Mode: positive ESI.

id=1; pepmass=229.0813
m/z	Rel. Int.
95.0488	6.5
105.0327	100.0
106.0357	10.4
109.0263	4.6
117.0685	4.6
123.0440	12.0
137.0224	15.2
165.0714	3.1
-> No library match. Candidate ion formulas, none certain: C9H13N2O5+ (74% of fragment height). RT = 505 s

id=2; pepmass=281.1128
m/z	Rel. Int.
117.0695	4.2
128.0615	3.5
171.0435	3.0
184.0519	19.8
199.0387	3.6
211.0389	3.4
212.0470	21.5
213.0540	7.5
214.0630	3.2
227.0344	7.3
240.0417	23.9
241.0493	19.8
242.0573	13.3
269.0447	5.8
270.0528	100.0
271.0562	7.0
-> Likely metal adduct ion. Estimated probability 0.71. RT = 507 s

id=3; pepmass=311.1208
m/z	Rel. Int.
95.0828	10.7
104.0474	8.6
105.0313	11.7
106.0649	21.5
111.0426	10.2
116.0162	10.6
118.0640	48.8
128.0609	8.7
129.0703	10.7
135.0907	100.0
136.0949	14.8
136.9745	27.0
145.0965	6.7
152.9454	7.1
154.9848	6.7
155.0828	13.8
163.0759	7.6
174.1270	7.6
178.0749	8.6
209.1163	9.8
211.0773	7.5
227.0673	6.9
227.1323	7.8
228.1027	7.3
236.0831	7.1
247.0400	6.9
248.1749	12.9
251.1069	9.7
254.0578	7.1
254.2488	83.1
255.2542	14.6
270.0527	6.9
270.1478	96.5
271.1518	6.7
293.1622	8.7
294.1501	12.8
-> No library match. No confident formula. Precursor loses C6H8O6 to 135.0907. RT = 508 s

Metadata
Organism or sample type: Photorhabdus or Xenorhabdus
Mass spectrometer: impact
Preparation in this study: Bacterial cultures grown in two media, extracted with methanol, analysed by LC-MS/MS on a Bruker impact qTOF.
Method: Bruker impact qTOF LC-MS/MS
Extract: methanol
Material: bacterial culture extract
Title: PhotoXeno Thai screen
Repository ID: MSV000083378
